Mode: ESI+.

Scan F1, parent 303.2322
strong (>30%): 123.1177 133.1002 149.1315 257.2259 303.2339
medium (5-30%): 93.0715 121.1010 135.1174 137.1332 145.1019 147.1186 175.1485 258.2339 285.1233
Losses from the precursor: CH2O2 to 257.2259. Low-mass fragments fit 149.1315 C11H17+, 133.1002 C10H13+, 121.1010 C9H13+. Retention time: 6.8 min.

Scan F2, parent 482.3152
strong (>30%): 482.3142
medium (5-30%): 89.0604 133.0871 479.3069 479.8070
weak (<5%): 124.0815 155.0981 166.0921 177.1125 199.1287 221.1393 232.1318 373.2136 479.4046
Unassigned. Retention time: 6.9 min.

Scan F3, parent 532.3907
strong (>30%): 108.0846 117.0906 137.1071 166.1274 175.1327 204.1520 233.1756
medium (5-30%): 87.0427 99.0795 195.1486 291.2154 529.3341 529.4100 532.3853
Low-mass fragments fit 137.1071 C8H13N2+, 117.0906 C6H13O2+. Retention time: 6.8 min.

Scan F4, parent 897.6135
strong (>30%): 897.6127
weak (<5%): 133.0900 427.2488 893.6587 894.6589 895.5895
Best ion formula, uncertain: C44H90NaO16+. Another ion of the same compound would help confirm this. Retention time: 6.9 min.

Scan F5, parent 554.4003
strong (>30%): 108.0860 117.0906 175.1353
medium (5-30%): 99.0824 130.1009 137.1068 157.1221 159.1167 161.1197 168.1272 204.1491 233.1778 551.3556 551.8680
Low-mass fragments fit 159.1167 C12H15+, 157.1221 C9H17O2+, 137.1068 C8H13N2+. Retention time: 6.8 min.

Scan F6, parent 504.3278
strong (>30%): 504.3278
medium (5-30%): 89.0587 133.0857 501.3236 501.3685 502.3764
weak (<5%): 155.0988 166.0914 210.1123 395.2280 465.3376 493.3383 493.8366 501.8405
Low-mass fragments fit 133.0857 C6H13O3+. Often a marker: 133.0857 (polyethylene glycol unit); isomers are possible. Retention time: 6.9 min.

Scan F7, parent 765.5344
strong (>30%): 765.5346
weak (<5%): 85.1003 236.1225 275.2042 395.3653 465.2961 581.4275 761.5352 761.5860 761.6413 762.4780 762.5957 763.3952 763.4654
Best ion formula, uncertain: C38H78NaO13+. Another ion of the same compound would help confirm this. Retention time: 6.9 min.

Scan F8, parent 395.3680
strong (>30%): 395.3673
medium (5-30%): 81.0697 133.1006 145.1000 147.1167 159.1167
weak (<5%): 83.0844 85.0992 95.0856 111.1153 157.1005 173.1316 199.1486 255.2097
Best ion formula, uncertain: C29H47+. Class: Steroids and steroid derivatives. Retention time: 6.9 min.
Annotated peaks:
  395.3673 C29H47+ (precursor)
  255.2097 C19H27+
  199.1486 C15H19+
  173.1316 C13H17+
  159.1167 C12H15+
  157.1005 C12H13+
  147.1167 C11H15+
  145.1000 C11H13+
  133.1006 C10H13+
  95.0856 C7H11+
  83.0844 C6H11+
  81.0697 C6H9+
Candidates, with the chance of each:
  Ikshusterol, CCC(CCC(C)C1CCC2C3C(O)C=C4CC(O)CCC4(C)C3CCC12C)C(C)C as [M+H-2H2O]+, p=0.19
  Stigmast-4-ene-3,6-diol, CCC(CCC(C)C1CCC2C3CC(O)C4=CC(O)CCC4(C)C3CCC12C)C(C)C as [M+H-2H2O]+, p=0.04
  CCC(CCC(C)C1CCC2C3C=CC4=CC=CCC4(C)C3CCC12C)C(C)C as [M+H]+, p=0.04
  something else, p=0.73

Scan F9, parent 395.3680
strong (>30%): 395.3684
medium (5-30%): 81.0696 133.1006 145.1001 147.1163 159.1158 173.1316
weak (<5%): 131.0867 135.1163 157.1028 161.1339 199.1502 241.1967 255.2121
Best ion formula, uncertain: C29H47+. Retention time: 6.9 min.
Annotated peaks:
  395.3684 C29H47+ (precursor)
  173.1316 C13H17+
  159.1158 C12H15+
  147.1163 C11H15+
  145.1001 C11H13+
  135.1163 C10H15+
  133.1006 C10H13+
  81.0696 C6H9+
Candidates, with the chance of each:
  Ikshusterol, CCC(CCC(C)C1CCC2C3C(O)C=C4CC(O)CCC4(C)C3CCC12C)C(C)C as [M+H-2H2O]+, p=0.19
  Stigmast-4-ene-3,6-diol, CCC(CCC(C)C1CCC2C3CC(O)C4=CC(O)CCC4(C)C3CCC12C)C(C)C as [M+H-2H2O]+, p=0.04
  CCC(CCC(C)C1CCC2C3C=CC4=CC=CCC4(C)C3CCC12C)C(C)C as [M+H]+, p=0.04
  something else, p=0.73

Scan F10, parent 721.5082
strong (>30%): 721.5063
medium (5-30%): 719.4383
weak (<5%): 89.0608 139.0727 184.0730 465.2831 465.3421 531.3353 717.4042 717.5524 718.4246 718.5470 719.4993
Best ion formula, uncertain: C36H74NaO12+. Another ion of the same compound would help confirm this. Retention time: 6.9 min.

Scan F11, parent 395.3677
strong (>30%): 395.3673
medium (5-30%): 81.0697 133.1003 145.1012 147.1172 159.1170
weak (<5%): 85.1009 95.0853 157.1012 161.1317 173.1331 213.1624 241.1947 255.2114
Best ion formula, uncertain: C29H47+. Retention time: 6.9 min.
Annotated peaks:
  395.3673 C29H47+ (precursor)
  255.2114 C19H27+
  241.1947 C18H25+
  213.1624 C16H21+
  173.1331 C13H17+
  161.1317 C12H17+
  159.1170 C12H15+
  157.1012 C12H13+
  147.1172 C11H15+
  145.1012 C11H13+
  133.1003 C10H13+
  95.0853 C7H11+
  85.1009 C6H13+
  81.0697 C6H9+
Candidates, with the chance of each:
  Ikshusterol, CCC(CCC(C)C1CCC2C3C(O)C=C4CC(O)CCC4(C)C3CCC12C)C(C)C as [M+H-2H2O]+, p=0.19
  Stigmast-4-ene-3,6-diol, CCC(CCC(C)C1CCC2C3CC(O)C4=CC(O)CCC4(C)C3CCC12C)C(C)C as [M+H-2H2O]+, p=0.04
  CCC(CCC(C)C1CCC2C3C=CC4=CC=CCC4(C)C3CCC12C)C(C)C as [M+H]+, p=0.04
  something else, p=0.73

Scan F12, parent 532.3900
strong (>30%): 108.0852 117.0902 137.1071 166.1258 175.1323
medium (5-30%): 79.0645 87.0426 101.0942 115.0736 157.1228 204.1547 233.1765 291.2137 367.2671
Low-mass fragments fit 157.1228 C9H17O2+, 137.1071 C8H13N2+. Retention time: 6.9 min.

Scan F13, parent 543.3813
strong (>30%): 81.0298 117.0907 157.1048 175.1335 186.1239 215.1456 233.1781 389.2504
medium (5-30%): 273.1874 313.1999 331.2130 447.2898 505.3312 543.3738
Low-mass fragments fit 117.0907 C6H13O2+. Retention time: 6.9 min.

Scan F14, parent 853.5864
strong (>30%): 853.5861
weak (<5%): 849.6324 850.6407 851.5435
Best ion formula, uncertain: C42H86NaO15+. Another ion of the same compound would help confirm this. Retention time: 7.0 min.

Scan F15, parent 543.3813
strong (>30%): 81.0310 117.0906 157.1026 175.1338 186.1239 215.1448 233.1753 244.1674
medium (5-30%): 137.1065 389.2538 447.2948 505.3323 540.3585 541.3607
Low-mass fragments fit 137.1065 C8H13N2+, 117.0906 C6H13O2+. Retention time: 6.8 min.
